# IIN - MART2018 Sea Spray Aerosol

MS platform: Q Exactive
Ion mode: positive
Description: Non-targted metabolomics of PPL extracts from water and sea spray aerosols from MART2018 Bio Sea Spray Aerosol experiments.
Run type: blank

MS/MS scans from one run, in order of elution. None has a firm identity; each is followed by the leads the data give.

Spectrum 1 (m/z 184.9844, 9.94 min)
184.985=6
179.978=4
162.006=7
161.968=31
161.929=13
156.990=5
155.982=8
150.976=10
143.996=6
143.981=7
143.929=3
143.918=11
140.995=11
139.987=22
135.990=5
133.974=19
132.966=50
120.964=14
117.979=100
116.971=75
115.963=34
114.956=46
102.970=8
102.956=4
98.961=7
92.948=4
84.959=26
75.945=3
Reads as inorganic or metal-containing ion.

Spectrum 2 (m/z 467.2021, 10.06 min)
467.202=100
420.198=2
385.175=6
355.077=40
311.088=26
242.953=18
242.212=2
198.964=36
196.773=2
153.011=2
Candidate ion formulas, none certain: C19H35N2O9S+ (score 0.55, explains 86%). Assuming C19H35N2O9S+: fragment formulas: 385.175 C18H29N2O5S+, 355.077 C11H19N2O9S+, 311.088 C10H19N2O7S+, 242.953 C3H3N2O9S+, 198.964 C2H3N2O7S+, 153.011 C6H5N2OS+.

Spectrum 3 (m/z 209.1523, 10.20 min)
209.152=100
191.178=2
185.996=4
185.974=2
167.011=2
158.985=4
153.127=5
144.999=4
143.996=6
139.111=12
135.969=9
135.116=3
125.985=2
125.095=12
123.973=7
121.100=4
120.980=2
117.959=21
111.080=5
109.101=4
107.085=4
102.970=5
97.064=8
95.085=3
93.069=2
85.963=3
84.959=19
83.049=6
Ion formula C13H21O2+; adduct and structure open.

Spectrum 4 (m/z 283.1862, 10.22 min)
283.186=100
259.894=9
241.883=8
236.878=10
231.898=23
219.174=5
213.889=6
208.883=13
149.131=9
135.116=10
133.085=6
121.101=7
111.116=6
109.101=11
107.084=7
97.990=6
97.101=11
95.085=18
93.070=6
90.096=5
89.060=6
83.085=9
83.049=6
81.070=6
Ion formula probably C14H28NaO4+. This spectrum alone may not be enough to confirm it.
Fragment ions: 81.070: C6H9+; 83.049: C5H7O+; 83.085: C6H11+; 93.070: C7H9+ (loss of C7H19NaO4); 95.085: C7H11+ (loss of C7H17NaO4); 97.101: C7H13+ (loss of C7H15NaO4); 107.084: C8H11+ (loss of C6H17NaO4); 109.101: C8H13+ (loss of C6H15NaO4); 111.116: C8H15+ (loss of C6H13NaO4); 121.101: C9H13+ (loss of C5H15NaO4); 135.116: C10H15+ (loss of C4H13NaO4); 149.131: C11H17+ (loss of C3H11NaO4); 283.186: precursor

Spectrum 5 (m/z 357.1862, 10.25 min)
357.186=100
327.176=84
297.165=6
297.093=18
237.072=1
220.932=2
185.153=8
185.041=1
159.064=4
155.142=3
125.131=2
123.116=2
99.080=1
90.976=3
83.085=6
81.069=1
Ion formula probably C16H30NaO7+.
Fragment ions: 83.085: C6H11+; 159.064: C7H11O4+ (loss of C9H19NaO3); 185.153: C11H21O2+ (loss of C5H9NaO5); 297.165: C14H26NaO5+ (loss of C2H4O2); 327.176: C15H28NaO6+ (loss of CH2O); 357.186: precursor

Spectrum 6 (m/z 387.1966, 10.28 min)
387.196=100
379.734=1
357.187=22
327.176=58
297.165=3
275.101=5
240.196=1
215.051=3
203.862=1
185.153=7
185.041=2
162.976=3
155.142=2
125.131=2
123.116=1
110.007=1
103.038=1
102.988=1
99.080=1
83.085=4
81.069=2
Ion formula probably C17H32NaO8+.
Fragment ions: 83.085: C6H11+; 185.153: C11H21O2+; 215.051: C7H12NaO6+ (loss of C10H20O2); 297.165: C14H26NaO5+ (loss of C3H6O3); 327.176: C15H28NaO6+ (loss of C2H4O2); 357.187: C16H30NaO7+ (loss of CH2O); 387.196: precursor

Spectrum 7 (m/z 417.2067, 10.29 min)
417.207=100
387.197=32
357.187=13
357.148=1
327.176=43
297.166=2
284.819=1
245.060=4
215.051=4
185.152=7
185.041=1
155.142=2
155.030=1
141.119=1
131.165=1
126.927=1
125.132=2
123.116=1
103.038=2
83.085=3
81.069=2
Mass differences fit CH2O to 387.197, C2H4O2 to 357.187. Candidate ion formulas, none certain: C24H33O4S+ (score 0.32, explains 80%).

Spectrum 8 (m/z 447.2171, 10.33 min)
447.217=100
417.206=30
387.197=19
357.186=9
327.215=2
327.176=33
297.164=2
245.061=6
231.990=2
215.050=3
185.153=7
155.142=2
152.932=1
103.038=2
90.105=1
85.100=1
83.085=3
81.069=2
Mass differences fit CH2O to 417.206, C2H4O2 to 387.197. Candidate ion formulas, none certain: C19H36NaO10+ (score 0.56, explains 86%); C25H35O5S+ (score 0.34, explains 86%). If right, neutral C19H36O10, [M+Na]+. Assuming C19H36NaO10+: main product ions: 417.206 C18H34NaO9+, 357.186 C16H30NaO7+, 327.215 C18H31O5+, 327.176 C15H28NaO6+, 297.164 C14H26NaO5+, 245.061 C8H14NaO7+, 185.153 C11H21O2+, 155.142 C10H19O+, 103.038 C4H7O3+, 83.085 C6H11+, 81.069 C6H9+.

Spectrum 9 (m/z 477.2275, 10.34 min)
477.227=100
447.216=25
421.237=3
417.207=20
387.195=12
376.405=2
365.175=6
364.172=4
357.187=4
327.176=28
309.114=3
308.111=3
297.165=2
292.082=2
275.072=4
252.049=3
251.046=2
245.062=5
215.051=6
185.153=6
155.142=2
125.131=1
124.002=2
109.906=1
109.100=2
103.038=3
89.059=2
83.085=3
Ion formula probably C20H38NaO11+.
Fragment ions: 83.085: C6H11+; 89.059: C4H9O2+; 103.038: C4H7O3+; 109.100: C8H13+; 125.131: C9H17+; 155.142: C10H19O+; 185.153: C11H21O2+; 215.051: C7H12NaO6+; 245.062: C8H14NaO7+; 275.072: C9H16NaO8+; 297.165: C14H26NaO5+ (loss of C6H12O6); 309.114: C10H22NaO9+ (loss of C10H16O2); 327.176: C15H28NaO6+ (loss of C5H10O5); 357.187: C16H30NaO7+ (loss of C4H8O4); 365.175: C14H30NaO9+ (loss of C6H8O2); 387.195: C17H32NaO8+ (loss of C3H6O3); 417.207: C18H34NaO9+ (loss of C2H4O2); 421.237: C18H38NaO9+ (loss of C2O2); 447.216: C19H36NaO10+ (loss of CH2O); 477.227: precursor

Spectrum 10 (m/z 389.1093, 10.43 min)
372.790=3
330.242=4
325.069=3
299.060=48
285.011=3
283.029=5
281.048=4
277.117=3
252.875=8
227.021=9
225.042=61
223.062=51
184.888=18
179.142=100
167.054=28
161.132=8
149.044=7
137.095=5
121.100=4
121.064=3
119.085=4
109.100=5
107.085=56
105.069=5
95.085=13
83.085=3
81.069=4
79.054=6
Unassigned.

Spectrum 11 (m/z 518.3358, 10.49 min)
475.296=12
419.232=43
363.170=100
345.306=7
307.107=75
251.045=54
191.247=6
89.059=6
Ion formula probably C30H49NO4P+.
Fragment ions: 251.045: C12H12O4P+; 307.107: C16H20O4P+; 363.170: C20H28O4P+ (loss of C10H21N); 419.232: C24H36O4P+ (loss of C6H13N); 475.296: C28H44O4P+ (loss of C2H5N)

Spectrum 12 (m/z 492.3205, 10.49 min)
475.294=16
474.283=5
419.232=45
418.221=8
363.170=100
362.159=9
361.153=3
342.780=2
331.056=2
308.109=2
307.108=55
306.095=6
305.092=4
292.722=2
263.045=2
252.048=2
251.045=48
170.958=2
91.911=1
[M+NH4]+ of C28H43O4P; best candidate, uncertain: bis(2,4-ditert-butylphenyl) hydrogen phosphate, CC(C)(C)c1ccc(OP(=O)(O)Oc2ccc(C(C)(C)C)cc2C(C)(C)C)c(C(C)(C)C)c1. Class: Organic phosphoric acids and derivatives.
Fragment ions: 251.045: C12H12O4P+; 307.108: C16H20O4P+ (loss of C12H27N); 363.170: C20H28O4P+ (loss of C8H19N); 419.232: C24H36O4P+ (loss of C4H11N); 475.294: C28H44O4P+ (loss of NH3)
Chance of each structure for C28H43O4P [M+NH4]+: bis(2,4-ditert-butylphenyl) hydrogen phosphate, CC(C)(C)c1ccc(OP(=O)(O)Oc2ccc(C(C)(C)C)cc2C(C)(C)C)c(C(C)(C)C)c1: 0.62; bis(2,6-ditert-butylphenyl) hydrogen phosphate, CC(C)(C)c1cccc(C(C)(C)C)c1OP(=O)(O)Oc1c(C(C)(C)C)cccc1C(C)(C)C: 0.04; bis(3,5-ditert-butylphenyl) hydrogen phosphate, CC(C)(C)c1cc(OP(=O)(O)Oc2cc(C(C)(C)C)cc(C(C)(C)C)c2)cc(C(C)(C)C)c1: 0.03; something else: 0.31

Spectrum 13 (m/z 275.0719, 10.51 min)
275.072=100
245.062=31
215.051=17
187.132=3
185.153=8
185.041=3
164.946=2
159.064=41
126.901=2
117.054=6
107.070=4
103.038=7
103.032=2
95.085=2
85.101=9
Mass differences fit CH2O to 245.062, C2H4O2 to 215.051. Candidate ion formulas, none certain: C9H16NaO8+ (score 0.64, explains 77%). If right, neutral C9H16O8, [M+Na]+. Assuming C9H16NaO8+: fragments: 245.062 C8H14NaO7+, 215.051 C7H12NaO6+, 185.041 C6H10NaO5+, 159.064 C7H11O4+, 117.054 C5H9O3+, 107.070 C4H11O3+, 103.038 C4H7O3+, 95.085 C7H11+, 85.101 C6H13+.

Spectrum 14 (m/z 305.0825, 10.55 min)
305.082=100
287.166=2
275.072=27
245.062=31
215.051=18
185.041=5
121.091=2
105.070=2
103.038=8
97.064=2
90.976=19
Ion formula probably C10H18NaO9+.
Fragment ions: 97.064: C6H9O+; 103.038: C4H7O3+; 105.070: C8H9+; 185.041: C6H10NaO5+ (loss of C4H8O4); 215.051: C7H12NaO6+ (loss of C3H6O3); 245.062: C8H14NaO7+ (loss of C2H4O2); 275.072: C9H16NaO8+ (loss of CH2O); 305.082: precursor

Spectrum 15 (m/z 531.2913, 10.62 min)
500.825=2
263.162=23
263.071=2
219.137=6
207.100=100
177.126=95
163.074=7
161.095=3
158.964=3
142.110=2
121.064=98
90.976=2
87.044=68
Likely Cc1cc(CCC(=O)OCCOCCOCCOC(=O)CCc2cc(C)c(O)c(C(C)(C)C)c2)ccc1O (C30H42O8, [M+H]+). Class: Benzene and substituted derivatives.
Fragment ions: 87.044: C4H7O2+; 121.064: C8H9O+ (piece *Cc1ccc(O)c(C)c1); 163.074: C10H11O2+ (piece *C(=O)CCc1ccc(O)c(C)c1); 177.126: C12H17O+ (piece *Cc1cc(C)c(O)c(C(C)(C)C)c1); 207.100: C12H15O3+ (piece *CCOC(=O)CCc1ccc(O)c(C)c1); 219.137: C14H19O2+ (piece *C(=O)CCc1cc(C)c(O)c(C(C)(C)C)c1); 263.162: C16H23O3+ (piece *CCOC(=O)CCc1cc(C)c(O)c(C(C)(C)C)c1)
Chance of each structure for C30H42O8 [M+H]+: Cc1cc(CCC(=O)OCCOCCOCCOC(=O)CCc2cc(C)c(O)c(C(C)(C)C)c2)ccc1O: 0.72; something else: 0.28

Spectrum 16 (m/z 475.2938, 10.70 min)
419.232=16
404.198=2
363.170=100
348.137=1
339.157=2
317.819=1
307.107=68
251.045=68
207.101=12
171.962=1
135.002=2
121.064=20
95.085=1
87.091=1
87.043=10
[M+H]+ of C28H43O4P; best candidate, uncertain: bis(2,4-ditert-butylphenyl) hydrogen phosphate, CC(C)(C)c1ccc(OP(=O)(O)Oc2ccc(C(C)(C)C)cc2C(C)(C)C)c(C(C)(C)C)c1. Class: Organic phosphoric acids and derivatives.
Fragment ions: 121.064: C8H9O+; 251.045: C12H12O4P+; 307.107: C16H20O4P+ (loss of C12H24); 363.170: C20H28O4P+ (loss of C8H16); 419.232: C24H36O4P+ (loss of C4H8)
Chance of each structure for C28H43O4P [M+H]+: bis(2,4-ditert-butylphenyl) hydrogen phosphate, CC(C)(C)c1ccc(OP(=O)(O)Oc2ccc(C(C)(C)C)cc2C(C)(C)C)c(C(C)(C)C)c1: 0.58; something else: 0.42

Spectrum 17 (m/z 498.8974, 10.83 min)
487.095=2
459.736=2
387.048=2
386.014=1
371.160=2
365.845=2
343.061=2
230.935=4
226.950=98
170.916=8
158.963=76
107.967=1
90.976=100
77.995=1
Reads as salt cluster ion (C7H3O10F6Na6+).

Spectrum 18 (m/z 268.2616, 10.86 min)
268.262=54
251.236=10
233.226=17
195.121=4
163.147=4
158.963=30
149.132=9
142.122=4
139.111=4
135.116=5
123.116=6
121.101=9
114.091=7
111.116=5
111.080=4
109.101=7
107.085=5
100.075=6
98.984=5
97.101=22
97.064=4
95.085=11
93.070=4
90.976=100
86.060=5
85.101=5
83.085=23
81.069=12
Ion formula probably C17H34NO+.

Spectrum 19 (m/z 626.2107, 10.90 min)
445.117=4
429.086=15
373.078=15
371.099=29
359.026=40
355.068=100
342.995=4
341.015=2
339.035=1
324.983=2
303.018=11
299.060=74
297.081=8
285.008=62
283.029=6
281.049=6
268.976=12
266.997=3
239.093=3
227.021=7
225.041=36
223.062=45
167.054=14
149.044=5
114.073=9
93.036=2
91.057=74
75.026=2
Reads as siloxane background ion.
